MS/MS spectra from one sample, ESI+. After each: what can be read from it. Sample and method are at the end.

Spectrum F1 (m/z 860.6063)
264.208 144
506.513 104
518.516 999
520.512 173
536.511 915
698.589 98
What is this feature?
Ion formula C46H86NO13+; adduct and structure open. This scan alone may not settle the call. Elutes at 2124 s.

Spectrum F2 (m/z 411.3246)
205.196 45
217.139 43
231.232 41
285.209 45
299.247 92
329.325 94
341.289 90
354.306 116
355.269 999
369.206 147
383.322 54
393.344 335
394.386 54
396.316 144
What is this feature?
Tentative composition C28H43O2+. This scan alone may not settle the call. Some main peaks are unassigned, so the spectrum may be mixed. Elutes at 2128 s.

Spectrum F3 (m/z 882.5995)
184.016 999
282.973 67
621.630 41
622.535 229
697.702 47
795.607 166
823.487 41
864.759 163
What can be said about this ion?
Likely formula C52H84NO8P ([M+H]+, ion C52H85NO8P+). Class: Glycerophospholipids. Estimated probability 0.74. Elutes at 2136 s.
Peaks:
184.016 C7H7NO3P+
622.535 C45H68N+
795.607 C50H84O5P+ loss of C2HNO3

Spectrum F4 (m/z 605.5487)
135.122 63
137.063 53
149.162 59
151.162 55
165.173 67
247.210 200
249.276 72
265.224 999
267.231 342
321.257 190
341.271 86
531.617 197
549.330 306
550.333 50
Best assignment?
Tentative composition C39H73O4+. This scan alone may not settle the call. Some main peaks are unassigned, so the spectrum may be mixed. Elutes at 2143 s.

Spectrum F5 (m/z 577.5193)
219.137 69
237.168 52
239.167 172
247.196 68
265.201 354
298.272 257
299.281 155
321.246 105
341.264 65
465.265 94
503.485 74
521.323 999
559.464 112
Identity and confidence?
Tentative composition C37H69O4+. This scan alone may not settle the call. Some main peaks are unassigned, so the spectrum may be mixed. Elutes at 2147 s.

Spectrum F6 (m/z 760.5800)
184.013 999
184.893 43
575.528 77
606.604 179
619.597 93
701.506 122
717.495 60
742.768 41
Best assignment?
Tentative composition C42H83NO8P+. This scan alone may not settle the call. Estimated probability 0.58. Elutes at 2148 s.

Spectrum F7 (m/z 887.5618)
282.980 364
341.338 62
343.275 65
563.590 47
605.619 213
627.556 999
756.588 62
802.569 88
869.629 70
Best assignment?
Probably PI 38:4, C47H83O13P, as [M+H]+. This scan alone may not settle the call. Estimated probability 0.71. Elutes at 2161 s.
Peaks:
627.556 C38H75O6+

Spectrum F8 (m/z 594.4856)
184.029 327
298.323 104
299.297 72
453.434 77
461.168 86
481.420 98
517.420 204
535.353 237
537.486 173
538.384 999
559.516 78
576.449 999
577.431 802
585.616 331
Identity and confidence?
Tentative composition C32H69NO6P+. This scan alone may not settle the call. Elutes at 2165 s.

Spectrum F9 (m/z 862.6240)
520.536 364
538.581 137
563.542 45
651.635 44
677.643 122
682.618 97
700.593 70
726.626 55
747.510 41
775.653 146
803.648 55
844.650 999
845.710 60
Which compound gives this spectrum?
Tentative composition C46H88NO13+. This scan alone may not settle the call. Some main peaks are unassigned, so the spectrum may be mixed. Elutes at 2167 s.

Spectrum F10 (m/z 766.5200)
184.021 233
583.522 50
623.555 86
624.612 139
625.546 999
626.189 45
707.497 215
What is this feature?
Tentative composition C43H75NO8P+. The selected precursor is its M+2 isotope peak. Estimated probability 0.51. Elutes at 2187 s.

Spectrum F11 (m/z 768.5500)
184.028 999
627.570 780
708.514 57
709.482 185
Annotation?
Tentative composition C43H79NO8P+. This scan alone may not settle the call. Estimated probability 0.68. Elutes at 2191 s.
Peaks:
184.028 C8H9O3P+•
627.570 C42H75O3+ loss of CH4NO5P
709.482 C40H70O8P+ loss of C3H9N

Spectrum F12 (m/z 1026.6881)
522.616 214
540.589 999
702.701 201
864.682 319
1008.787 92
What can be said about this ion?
Tentative composition C52H100NO18+. This scan alone may not settle the call. Some main peaks are unassigned, so the spectrum may be mixed. Elutes at 2227 s.

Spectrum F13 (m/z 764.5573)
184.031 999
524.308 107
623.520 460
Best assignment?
Tentative composition C44H79NO7P+. Estimated probability 0.84. Elutes at 2250 s.

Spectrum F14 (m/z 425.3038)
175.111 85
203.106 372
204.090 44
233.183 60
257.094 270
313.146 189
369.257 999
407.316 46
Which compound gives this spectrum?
Candidate ion formulas, none certain: C28H41O3+ (39% of fragment height). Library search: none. Elutes at 2252 s.

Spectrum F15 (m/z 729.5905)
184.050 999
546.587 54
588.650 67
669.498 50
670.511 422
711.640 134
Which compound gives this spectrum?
Likely formula C41H81N2O6P ([M+H]+, ion C41H82N2O6P+). This scan alone may not settle the call. Estimated probability 0.78. Elutes at 2261 s.

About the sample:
Sample origin: Homo sapiens
Acquired on: LTQ Orbitrap Velos
Study design: Lipidomics of human 2B4 cells mock-infected or infected with icSARS-CoV or the icSARS-CoV delta ORF6 mutant at MOI 5. Cells were harvested over a time course from 0 to 72 h post-infection, with replicates per group.
Preparation in this study: Lipids extracted from infected cells; LC-MS on LTQ Orbitrap Velos in positive ionization mode.
Strain: 2B4
Time: 24 h post-infection
Method: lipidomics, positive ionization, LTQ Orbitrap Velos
Material: cells
Dose: MOI 5
Treatment: icSARS-CoV delta ORF6 mutant infection
Study: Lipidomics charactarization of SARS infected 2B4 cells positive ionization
